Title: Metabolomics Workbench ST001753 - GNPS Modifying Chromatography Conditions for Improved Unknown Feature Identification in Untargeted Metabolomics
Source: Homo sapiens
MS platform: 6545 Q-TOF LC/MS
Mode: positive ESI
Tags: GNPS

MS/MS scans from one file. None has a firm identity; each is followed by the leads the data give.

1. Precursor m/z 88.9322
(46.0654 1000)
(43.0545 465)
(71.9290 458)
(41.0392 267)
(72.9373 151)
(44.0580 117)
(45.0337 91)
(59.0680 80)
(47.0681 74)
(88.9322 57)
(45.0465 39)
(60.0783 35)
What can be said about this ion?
Reads as iron adduct ion (FeHO2+).

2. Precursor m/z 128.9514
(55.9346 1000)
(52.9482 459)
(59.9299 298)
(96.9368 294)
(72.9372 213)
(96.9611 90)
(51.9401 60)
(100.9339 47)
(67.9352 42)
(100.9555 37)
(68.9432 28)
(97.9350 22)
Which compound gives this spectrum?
Reads as inorganic or metal-containing ion.

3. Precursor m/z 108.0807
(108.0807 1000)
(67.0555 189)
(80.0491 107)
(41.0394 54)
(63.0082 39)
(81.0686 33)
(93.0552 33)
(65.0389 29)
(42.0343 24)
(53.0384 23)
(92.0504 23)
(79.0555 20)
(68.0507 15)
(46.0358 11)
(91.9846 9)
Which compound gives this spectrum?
Losses from the precursor: HCN to 81.0686, C2H4 to 80.0491. Best ion formula, uncertain: C7H10N+. The call may need more than this one scan.

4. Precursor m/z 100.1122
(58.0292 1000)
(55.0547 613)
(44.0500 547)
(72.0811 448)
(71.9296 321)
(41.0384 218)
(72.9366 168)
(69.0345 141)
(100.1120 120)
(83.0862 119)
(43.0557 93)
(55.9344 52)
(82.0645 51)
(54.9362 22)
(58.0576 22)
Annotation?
Losses from the precursor: C2H4 to 72.0811, C2H7N to 55.0547, C4H8 to 44.0500, C3H9N to 41.0384. Best ion formula, uncertain: C6H14N+. The call may need more than this one scan.
Structure candidates for C6H13N [M+H]+, most likely first: CC1CCCCN1, p=9% | Cyclohexylamine, NC1CCCCC1, p=5% | other, p=86%

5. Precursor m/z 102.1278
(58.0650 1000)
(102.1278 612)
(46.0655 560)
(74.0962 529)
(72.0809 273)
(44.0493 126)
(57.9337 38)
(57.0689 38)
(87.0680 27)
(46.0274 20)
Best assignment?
Losses from the precursor: C2H4 to 74.0962, C4H8 to 46.0655. Main product ions: 74.0962 C4H12N+, 72.0809 C4H10N+, 58.0650 C3H8N+, 46.0655 C2H8N+, 44.0493 C2H6N+. [M+H]+ of C6H15N, probably Triethylamine, CCN(CC)CC. Likely class: Organonitrogen compounds.
Structure candidates for C6H15N [M+H]+, most likely first: Triethylamine, CCN(CC)CC, p=80% | other, p=20%

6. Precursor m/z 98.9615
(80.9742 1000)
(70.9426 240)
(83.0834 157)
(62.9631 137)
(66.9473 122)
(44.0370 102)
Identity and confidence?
Reads as inorganic or metal-containing ion.

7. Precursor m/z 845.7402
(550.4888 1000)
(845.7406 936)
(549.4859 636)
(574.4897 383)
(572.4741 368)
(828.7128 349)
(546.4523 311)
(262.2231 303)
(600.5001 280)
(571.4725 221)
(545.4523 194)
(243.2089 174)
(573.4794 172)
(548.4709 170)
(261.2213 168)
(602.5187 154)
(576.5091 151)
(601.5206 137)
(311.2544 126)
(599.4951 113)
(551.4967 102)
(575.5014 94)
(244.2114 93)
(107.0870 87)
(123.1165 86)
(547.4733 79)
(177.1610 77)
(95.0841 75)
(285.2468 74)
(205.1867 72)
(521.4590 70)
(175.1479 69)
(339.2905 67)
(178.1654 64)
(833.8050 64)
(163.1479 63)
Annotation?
Losses from the precursor: NH3 to 828.7128. Low-mass fragments fit 163.1479 C12H19+, 123.1165 C9H15+. No formula scored well. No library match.

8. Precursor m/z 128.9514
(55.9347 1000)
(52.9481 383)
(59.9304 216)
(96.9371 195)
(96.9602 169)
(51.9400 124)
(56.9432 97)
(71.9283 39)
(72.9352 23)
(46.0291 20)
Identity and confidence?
Reads as inorganic or metal-containing ion.

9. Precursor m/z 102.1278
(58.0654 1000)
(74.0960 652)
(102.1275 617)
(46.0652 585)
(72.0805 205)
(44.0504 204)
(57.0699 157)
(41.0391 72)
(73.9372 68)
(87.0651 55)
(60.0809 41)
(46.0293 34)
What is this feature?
Losses from the precursor: C2H4 to 74.0960, C2H7N to 57.0699, C4H8 to 46.0652. Peaks explained: 74.0960 C4H12N+, 58.0654 C3H8N+. [M+H]+ of C6H15N, probably Triethylamine, CCN(CC)CC. Likely class: Organonitrogen compounds.
Structure candidates for C6H15N [M+H]+, most likely first: Triethylamine, CCN(CC)CC, p=80% | other, p=20%

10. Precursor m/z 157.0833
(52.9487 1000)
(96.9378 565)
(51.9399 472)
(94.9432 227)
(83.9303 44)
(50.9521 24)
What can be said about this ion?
Reads as inorganic or metal-containing ion.

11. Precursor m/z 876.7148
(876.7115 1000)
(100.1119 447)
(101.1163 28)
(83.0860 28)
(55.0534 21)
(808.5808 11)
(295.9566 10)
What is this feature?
Low-mass fragments fit 100.1119 C6H14N+, 83.0860 C6H11+. No formula scored well. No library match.

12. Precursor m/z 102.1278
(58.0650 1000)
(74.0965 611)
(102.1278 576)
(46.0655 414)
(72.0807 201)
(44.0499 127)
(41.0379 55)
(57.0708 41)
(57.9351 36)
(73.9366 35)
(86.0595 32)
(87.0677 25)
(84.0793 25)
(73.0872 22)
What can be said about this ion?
Losses from the precursor: C2H4 to 74.0965, C4H8 to 46.0655. Fragments: 74.0965 C4H12N+, 72.0807 C4H10N+, 58.0650 C3H8N+, 46.0655 C2H8N+, 44.0499 C2H6N+, 41.0379 C3H5+. [M+H]+ of C6H15N, probably Triethylamine, CCN(CC)CC. Likely class: Organonitrogen compounds.
Structure candidates for C6H15N [M+H]+, most likely first: Triethylamine, CCN(CC)CC, p=80% | other, p=20%

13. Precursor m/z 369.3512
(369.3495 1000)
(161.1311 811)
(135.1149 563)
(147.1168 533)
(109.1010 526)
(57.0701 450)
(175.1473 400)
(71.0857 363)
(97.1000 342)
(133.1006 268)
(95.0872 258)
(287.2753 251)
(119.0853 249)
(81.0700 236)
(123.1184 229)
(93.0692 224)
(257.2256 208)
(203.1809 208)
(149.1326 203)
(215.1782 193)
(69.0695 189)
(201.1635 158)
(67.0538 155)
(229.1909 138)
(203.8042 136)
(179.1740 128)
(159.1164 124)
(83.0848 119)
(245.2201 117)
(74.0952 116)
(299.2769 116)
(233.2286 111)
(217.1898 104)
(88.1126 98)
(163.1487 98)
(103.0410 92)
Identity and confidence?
Peaks explained: 175.1473 C13H19+, 147.1168 C11H15+, 109.1010 C8H13+, 97.1000 C7H13+, 71.0857 C5H11+, 57.0701 C4H9+. The ion is C27H45+.

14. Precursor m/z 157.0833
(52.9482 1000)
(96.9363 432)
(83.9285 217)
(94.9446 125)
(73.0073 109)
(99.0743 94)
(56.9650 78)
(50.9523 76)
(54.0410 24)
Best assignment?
Reads as inorganic or metal-containing ion.

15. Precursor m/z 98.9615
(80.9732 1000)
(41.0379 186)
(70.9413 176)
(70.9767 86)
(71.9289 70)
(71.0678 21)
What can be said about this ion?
Reads as inorganic or metal-containing ion.

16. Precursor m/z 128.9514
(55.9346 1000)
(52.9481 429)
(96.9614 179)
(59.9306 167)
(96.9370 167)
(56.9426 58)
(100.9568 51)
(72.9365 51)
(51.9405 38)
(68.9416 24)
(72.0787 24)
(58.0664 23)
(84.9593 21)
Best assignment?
Reads as inorganic or metal-containing ion.
